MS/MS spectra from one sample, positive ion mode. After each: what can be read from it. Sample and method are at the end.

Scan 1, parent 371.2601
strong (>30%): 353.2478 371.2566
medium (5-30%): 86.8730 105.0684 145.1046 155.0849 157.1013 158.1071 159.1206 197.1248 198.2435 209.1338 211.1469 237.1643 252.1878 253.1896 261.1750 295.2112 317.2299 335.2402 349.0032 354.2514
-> Best ion formula, uncertain: C24H35O3+. RT = 231 s

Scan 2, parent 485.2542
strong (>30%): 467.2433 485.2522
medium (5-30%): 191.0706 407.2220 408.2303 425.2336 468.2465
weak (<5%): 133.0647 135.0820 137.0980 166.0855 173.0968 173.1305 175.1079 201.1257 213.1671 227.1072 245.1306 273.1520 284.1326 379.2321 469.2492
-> Best ion formula, uncertain: C28H37O7+. This scan alone may not settle the call. Estimated probability 0.73. RT = 232 s

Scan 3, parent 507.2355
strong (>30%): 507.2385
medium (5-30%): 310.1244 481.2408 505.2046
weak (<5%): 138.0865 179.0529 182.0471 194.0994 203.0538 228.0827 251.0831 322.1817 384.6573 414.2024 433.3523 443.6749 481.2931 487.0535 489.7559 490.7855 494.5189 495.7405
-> Best ion formula, uncertain: C28H36NaO7+. This ion alone may not settle the call. RT = 232 s

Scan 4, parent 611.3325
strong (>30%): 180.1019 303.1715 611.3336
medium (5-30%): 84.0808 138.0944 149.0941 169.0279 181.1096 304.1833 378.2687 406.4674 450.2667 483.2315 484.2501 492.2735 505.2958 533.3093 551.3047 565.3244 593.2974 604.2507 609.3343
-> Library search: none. Formula: undetermined. Precursor loses CH2O2 to 565.3244. By mass alone: 84.0808 C5H10N+. Possible markers: 84.0808 (lysine or pipecolate immonium). RT = 233 s

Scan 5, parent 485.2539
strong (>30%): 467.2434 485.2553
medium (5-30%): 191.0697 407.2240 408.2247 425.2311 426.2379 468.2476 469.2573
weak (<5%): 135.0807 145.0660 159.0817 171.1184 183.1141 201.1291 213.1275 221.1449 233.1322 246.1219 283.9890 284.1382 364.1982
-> Best ion formula, uncertain: C28H37O7+. This scan alone may not settle the call. Estimated probability 0.73. RT = 233 s

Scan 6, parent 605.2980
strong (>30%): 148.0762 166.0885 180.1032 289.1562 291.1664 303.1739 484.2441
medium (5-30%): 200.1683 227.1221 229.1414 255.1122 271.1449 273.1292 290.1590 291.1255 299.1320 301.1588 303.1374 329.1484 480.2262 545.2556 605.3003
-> Best ion formula, uncertain: C33H41N4O7+. Estimated probability 0.55. RT = 236 s

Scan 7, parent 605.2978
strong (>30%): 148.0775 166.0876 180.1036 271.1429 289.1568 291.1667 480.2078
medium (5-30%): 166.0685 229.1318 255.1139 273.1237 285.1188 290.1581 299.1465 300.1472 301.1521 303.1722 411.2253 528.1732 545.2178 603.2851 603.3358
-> Best ion formula, uncertain: C33H41N4O7+. This scan alone may not settle the call. Estimated probability 0.73. RT = 236 s

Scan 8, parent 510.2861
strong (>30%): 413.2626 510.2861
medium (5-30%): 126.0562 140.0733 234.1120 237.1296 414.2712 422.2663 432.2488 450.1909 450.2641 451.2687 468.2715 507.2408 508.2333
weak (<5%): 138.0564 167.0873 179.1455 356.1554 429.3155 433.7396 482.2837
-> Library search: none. Formula: undetermined. Precursor loses C2H4O2 to 450.2641. By mass alone: 126.0562 C6H8NO2+. RT = 238 s

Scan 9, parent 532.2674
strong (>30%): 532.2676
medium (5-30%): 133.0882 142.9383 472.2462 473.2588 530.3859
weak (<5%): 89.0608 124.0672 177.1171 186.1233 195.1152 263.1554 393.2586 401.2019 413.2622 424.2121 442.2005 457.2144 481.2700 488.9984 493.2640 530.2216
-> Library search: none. Formula: undetermined. Precursor loses C2H4O2 to 472.2462. By mass alone: 89.0608 C4H9O2+. Possible markers: 89.0608 (polyethylene glycol unit). RT = 238 s

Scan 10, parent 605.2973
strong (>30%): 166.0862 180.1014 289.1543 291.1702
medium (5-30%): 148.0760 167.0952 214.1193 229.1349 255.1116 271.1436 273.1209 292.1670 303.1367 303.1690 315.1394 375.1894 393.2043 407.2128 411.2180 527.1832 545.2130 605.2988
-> Best ion formula, uncertain: C33H41N4O7+. Class: Tetrapyrroles and derivatives. Estimated probability 0.55. RT = 238 s

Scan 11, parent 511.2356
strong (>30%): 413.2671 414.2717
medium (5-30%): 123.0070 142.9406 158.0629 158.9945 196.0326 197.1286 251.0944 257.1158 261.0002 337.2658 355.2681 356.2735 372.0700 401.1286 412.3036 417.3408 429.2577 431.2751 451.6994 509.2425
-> Likely formula C24H40O8S ([M+Na]+, ion C24H40NaO8S+). Estimated probability 0.80. RT = 240 s

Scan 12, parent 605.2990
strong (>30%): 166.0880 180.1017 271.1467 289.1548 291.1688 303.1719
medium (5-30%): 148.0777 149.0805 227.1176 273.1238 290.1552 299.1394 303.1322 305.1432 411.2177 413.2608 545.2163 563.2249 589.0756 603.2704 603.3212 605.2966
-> Best ion formula, uncertain: C33H41N4O7+. This scan alone may not settle the call. Estimated probability 0.73. RT = 240 s

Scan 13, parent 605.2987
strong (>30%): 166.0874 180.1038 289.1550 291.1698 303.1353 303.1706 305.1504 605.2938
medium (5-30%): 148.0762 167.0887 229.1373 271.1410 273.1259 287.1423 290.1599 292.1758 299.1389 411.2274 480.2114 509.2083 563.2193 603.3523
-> Best ion formula, uncertain: C33H41N4O7+. This scan alone may not settle the call. Estimated probability 0.75. RT = 240 s

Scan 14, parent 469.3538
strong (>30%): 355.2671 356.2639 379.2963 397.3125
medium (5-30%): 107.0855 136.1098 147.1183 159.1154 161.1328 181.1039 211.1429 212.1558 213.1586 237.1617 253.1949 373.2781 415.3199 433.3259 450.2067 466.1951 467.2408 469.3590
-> Best ion formula, uncertain: C27H49O6+. This scan alone may not settle the call. Much of the strong signal is not assigned to this ion. RT = 241 s

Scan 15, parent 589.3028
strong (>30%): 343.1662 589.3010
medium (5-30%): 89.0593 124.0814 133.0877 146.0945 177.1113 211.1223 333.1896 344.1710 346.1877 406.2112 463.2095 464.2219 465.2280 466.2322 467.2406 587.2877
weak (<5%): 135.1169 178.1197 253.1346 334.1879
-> Likely formula C33H40N4O6 ([M+H]+, ion C33H41N4O6+). Class: Tetrapyrroles and derivatives. Estimated probability 0.79. RT = 242 s.
Structure candidates for C33H40N4O6 [M+H]+, most likely first: C=CC1=C(C)C(CC2=NC(=Cc3[nH]c(CC4NC(=O)C(C)=C4CC)c(C)c3CCC(=O)O)C(CCC(=O)O)=C2C)NC1=O (43%) | C=CC1=C(C)C(=O)NC1CC1=NC(=Cc2[nH]c(CC3NC(=O)C(CC)=C3C)c(C)c2CCC(=O)O)C(CCC(=O)O)=C1C (5%) | none of these (52%)

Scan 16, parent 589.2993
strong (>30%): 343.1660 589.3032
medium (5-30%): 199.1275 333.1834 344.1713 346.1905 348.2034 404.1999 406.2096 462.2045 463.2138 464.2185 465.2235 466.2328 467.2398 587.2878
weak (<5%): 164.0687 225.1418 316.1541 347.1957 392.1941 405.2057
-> Tentatively C=CC1=C(C)C(CC2=NC(=Cc3[nH]c(CC4NC(=O)C(C)=C4CC)c(C)c3CCC(=O)O)C(CCC(=O)O)=C2C)NC1=O (C33H40N4O6, [M+H]+). Class: Tetrapyrroles and derivatives. Estimated probability 0.64. RT = 243 s.
Structure candidates for C33H40N4O6 [M+H]+, most likely first: C=CC1=C(C)C(CC2=NC(=Cc3[nH]c(CC4NC(=O)C(C)=C4CC)c(C)c3CCC(=O)O)C(CCC(=O)O)=C2C)NC1=O (64%) | none of these (36%)

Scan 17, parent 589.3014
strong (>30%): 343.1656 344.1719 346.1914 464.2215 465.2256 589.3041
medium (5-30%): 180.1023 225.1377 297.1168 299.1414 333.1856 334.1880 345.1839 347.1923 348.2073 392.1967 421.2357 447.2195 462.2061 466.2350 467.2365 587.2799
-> Tentatively C=CC1=C(C)C(CC2=NC(=Cc3[nH]c(CC4NC(=O)C(C)=C4CC)c(C)c3CCC(=O)O)C(CCC(=O)O)=C2C)NC1=O (C33H40N4O6, [M+H]+). Class: Tetrapyrroles and derivatives. This scan alone may not settle the call. Estimated probability 0.58. RT = 244 s.
Structure candidates for C33H40N4O6 [M+H]+, most likely first: C=CC1=C(C)C(CC2=NC(=Cc3[nH]c(CC4NC(=O)C(C)=C4CC)c(C)c3CCC(=O)O)C(CCC(=O)O)=C2C)NC1=O (58%) | none of these (42%)

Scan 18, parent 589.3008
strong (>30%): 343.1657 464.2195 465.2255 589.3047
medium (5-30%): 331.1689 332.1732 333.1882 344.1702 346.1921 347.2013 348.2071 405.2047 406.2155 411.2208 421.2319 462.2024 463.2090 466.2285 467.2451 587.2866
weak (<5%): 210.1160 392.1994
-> Likely formula C33H40N4O6 ([M+H]+, ion C33H41N4O6+). Class: Tetrapyrroles and derivatives. Estimated probability 0.79. RT = 245 s.
Structure candidates for C33H40N4O6 [M+H]+, most likely first: C=CC1=C(C)C(CC2=NC(=Cc3[nH]c(CC4NC(=O)C(C)=C4CC)c(C)c3CCC(=O)O)C(CCC(=O)O)=C2C)NC1=O (39%) | C=CC1=C(C)C(=O)NC1CC1=NC(=Cc2[nH]c(CC3NC(=O)C(CC)=C3C)c(C)c2CCC(=O)O)C(CCC(=O)O)=C1C (4%) | none of these (57%)

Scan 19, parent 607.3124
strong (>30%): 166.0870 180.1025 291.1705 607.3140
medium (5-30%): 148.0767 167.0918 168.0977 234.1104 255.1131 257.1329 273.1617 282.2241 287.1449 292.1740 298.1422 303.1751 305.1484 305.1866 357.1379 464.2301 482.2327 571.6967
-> Best ion formula, uncertain: C33H43N4O7+. Class: Tetrapyrroles and derivatives. Estimated probability 0.88. RT = 245 s

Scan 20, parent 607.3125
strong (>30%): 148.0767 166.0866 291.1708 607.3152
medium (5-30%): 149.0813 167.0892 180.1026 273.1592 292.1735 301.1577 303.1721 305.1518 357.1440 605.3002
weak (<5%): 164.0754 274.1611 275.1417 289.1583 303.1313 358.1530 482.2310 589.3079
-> Likely formula C33H42N4O7 ([M+H]+, ion C33H43N4O7+). Class: Tetrapyrroles and derivatives. Estimated probability 0.71. RT = 246 s

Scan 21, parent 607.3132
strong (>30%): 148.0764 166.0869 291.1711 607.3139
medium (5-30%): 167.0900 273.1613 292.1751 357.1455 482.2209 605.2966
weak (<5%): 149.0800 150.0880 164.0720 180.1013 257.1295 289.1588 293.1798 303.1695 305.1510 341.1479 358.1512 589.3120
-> Likely formula C33H42N4O7 ([M+H]+, ion C33H43N4O7+). Class: Tetrapyrroles and derivatives. Estimated probability 0.71. RT = 247 s

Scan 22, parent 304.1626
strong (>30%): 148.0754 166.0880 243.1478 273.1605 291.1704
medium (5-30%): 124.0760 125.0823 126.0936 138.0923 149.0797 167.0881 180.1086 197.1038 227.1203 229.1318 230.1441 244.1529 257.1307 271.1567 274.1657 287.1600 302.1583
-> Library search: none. Formula: undetermined. Precursor loses C2H5NO2 to 229.1318. By mass alone: 138.0923 C8H12NO+. RT = 248 s

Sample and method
Source: Homo sapiens
MS platform: impact
Study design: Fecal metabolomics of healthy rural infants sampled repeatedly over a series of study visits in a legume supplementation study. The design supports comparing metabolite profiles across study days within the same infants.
Sample metadata: material: feces; clinical group: healthy; time: day 6; extract: ethanol-water (9:1); method: C18 reverse phase, ESI positive, Maxis Impact HD
Title: Malawi Legume Study
